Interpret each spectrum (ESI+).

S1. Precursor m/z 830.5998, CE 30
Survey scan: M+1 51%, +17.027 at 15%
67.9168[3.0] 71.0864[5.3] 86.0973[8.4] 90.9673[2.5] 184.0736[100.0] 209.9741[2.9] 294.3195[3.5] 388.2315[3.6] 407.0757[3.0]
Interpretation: Ion formula probably C47H86NNaO7P+. This ion alone may not settle the call. Retention time: 142 s.

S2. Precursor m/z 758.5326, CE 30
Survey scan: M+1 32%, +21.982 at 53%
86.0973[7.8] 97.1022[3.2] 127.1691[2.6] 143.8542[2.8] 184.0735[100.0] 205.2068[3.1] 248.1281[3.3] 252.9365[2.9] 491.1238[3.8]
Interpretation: Ion formula probably C41H77NO9P+. Class: Glycerophospholipids. Retention time: 132 s.

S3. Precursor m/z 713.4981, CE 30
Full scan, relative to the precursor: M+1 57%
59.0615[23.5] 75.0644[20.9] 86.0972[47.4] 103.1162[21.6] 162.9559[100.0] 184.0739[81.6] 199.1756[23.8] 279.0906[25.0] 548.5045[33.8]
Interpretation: Ion formula probably C37H75KN2O6P+. This ion alone may not settle the call. Retention time: 152 s.

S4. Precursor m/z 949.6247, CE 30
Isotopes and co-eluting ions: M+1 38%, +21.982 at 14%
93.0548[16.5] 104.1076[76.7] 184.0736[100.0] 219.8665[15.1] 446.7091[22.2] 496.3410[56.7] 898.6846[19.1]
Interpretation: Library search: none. No confident formula. Retention time: 85 s.

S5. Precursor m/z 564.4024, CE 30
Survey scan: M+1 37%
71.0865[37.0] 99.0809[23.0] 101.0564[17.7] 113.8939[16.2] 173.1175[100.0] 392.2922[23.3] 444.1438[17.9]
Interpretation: Ion formula probably C29H59NO7P+. Class: Glycerophospholipids. Retention time: 143 s.

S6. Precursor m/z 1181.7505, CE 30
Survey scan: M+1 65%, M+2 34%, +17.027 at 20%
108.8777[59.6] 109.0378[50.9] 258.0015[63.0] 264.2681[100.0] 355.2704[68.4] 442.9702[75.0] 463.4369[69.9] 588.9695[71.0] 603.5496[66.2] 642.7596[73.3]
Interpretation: Ion formula probably C59H109N2O21+. Retention time: 152 s.

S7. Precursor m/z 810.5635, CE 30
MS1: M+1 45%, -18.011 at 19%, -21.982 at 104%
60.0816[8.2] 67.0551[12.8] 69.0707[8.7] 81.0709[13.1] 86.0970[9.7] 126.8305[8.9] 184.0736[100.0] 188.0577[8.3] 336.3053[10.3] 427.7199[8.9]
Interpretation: Ion formula probably C43H82NNaO9P+. Class: Glycerophospholipids. This ion alone may not settle the call. Retention time: 147 s.

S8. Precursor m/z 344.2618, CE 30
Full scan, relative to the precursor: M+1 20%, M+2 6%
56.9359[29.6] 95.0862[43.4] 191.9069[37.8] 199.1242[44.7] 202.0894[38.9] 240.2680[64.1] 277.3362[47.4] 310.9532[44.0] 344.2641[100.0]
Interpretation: Ion formula C19H38NO2S+; adduct and structure open. A better scan would help confirm this. Retention time: 91 s.

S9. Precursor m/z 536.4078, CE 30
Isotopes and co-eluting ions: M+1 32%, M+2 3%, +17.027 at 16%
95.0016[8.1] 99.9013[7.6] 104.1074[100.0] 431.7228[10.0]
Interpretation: Probably LPC O-20:1, C28H58NO6P, as [M+H]+. Retention time: 116 s.

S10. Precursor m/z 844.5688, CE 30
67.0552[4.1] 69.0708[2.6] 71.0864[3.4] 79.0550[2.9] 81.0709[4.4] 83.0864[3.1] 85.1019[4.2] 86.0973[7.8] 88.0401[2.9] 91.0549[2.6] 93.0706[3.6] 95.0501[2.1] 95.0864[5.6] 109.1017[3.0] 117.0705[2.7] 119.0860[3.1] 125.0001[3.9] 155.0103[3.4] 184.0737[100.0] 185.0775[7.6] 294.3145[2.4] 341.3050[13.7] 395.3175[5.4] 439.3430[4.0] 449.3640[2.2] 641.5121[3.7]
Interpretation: Ion formula probably C45H83NO11P+. Class: Glycerophospholipids. The spectrum may be mixed. Retention time: 134 s.

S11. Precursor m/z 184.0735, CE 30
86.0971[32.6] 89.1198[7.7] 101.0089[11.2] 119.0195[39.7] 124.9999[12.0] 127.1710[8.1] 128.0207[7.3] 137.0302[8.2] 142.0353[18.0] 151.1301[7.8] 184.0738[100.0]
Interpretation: Ion formula probably C5H15NO4P+. May be an in-source fragment. The spectrum may be mixed. Retention time: 126 s.

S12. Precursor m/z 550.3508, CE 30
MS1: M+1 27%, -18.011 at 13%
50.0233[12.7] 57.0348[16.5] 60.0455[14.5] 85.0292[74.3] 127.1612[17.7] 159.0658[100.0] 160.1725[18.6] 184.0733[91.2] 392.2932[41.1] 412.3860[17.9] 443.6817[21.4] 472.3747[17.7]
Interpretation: A weak lead: PE O-22:2;O, C27H52NO8P, [M+H]+. Retention time: 113 s.

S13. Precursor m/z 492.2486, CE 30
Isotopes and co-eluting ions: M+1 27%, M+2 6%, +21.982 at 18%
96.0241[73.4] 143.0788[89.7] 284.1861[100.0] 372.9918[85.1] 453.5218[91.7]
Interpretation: Ion formula probably C21H44KNO7P+. This ion alone may not settle the call. Much of the strong signal is not assigned to this ion. Retention time: 90 s.

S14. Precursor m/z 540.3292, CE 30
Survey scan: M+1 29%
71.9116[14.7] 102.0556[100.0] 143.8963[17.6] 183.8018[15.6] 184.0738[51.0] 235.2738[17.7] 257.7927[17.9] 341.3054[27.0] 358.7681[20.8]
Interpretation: Ion formula probably C25H51NO9P+. Retention time: 89 s.
Structure candidates for C25H50NO9P [M+H]+, most likely first: 30% CCCCCCCCCCCCCCCCCC(=O)OCC(O)COP(=O)(O)OC(C)C(N)C(=O)O; 12% CCCCCCCCCCCCCCCCCC(=O)OCC(O)COP(=O)(O)OCC(NC)C(=O)O; 4% CCCCCCCCCCCCCCCCCC(=O)OCC(O)COP(=O)(O)OCC(N)C(=O)OC; 54% not listed

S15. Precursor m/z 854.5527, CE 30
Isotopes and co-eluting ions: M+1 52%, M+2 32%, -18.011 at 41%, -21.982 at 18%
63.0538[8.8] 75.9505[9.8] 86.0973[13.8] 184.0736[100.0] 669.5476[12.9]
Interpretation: Tentatively PC(18:4(6Z,9Z,12Z,15Z)/PGF1alpha), CCC=CCC=CCC=CCC=CCCCCC(=O)OCC(COP(=O)([O-])OCC[N+](C)(C)C)OC(=O)CCCCCCC1C(O)CC(O)C1C=CC(O)CCCCC or a related isomer (C46H80NO11P, [M+H]+). Class: Glycerophospholipids. Retention time: 140 s.
Structure candidates for C46H80NO11P [M+H]+, most likely first: 24% PC(18:4(6Z,9Z,12Z,15Z)/PGF1alpha), CCC=CCC=CCC=CCC=CCCCCC(=O)OCC(COP(=O)([O-])OCC[N+](C)(C)C)OC(=O)CCCCCCC1C(O)CC(O)C1C=CC(O)CCCCC; 4% CCC=CCC(O)C=CC1C2CC(OO2)C1CC=CCCCC(=O)OC(COC(=O)CCCCCCCC=CCCCCCCCC)COP(=O)([O-])OCC[N+](C)(C)C; 72% not listed

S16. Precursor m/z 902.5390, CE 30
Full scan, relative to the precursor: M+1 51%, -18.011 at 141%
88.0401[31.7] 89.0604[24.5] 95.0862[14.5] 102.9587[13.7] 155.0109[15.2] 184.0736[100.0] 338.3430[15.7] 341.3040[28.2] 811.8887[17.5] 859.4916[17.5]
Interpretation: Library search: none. No confident formula. Retention time: 119 s.

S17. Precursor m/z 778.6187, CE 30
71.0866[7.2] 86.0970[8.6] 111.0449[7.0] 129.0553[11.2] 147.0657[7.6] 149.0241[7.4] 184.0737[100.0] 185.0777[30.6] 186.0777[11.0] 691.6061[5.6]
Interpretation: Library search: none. No confident formula. The spectrum may be mixed. Retention time: 139 s.

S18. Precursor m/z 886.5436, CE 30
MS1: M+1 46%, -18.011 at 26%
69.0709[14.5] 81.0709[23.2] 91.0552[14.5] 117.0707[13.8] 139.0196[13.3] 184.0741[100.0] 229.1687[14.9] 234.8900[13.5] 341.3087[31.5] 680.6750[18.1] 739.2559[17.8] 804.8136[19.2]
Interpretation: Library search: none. No confident formula. Retention time: 115 s.

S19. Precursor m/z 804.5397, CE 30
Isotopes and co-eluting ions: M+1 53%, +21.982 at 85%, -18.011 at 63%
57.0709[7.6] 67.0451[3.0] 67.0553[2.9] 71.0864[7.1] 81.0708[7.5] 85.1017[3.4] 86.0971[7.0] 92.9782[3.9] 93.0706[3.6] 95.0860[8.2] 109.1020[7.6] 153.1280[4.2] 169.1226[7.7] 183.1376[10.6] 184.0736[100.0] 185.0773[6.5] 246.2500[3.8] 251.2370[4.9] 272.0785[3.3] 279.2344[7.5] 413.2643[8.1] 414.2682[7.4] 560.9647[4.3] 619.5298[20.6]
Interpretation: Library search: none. No confident formula. Retention time: 138 s.

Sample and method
Organism: Homo sapiens
MS platform: Thermo Q Exactive Orbitrap
Run details: material: whole blood; extract: methanol; clinical group: healthy control; method: reversed-phase C18, positive mode; sample source: Whole blood; disease state: Healthy control
Title: Untargeted lipidomics characterization of blood samples from patients with maple syrup urine disease (MSUD) in comparison to healthy controls
Repository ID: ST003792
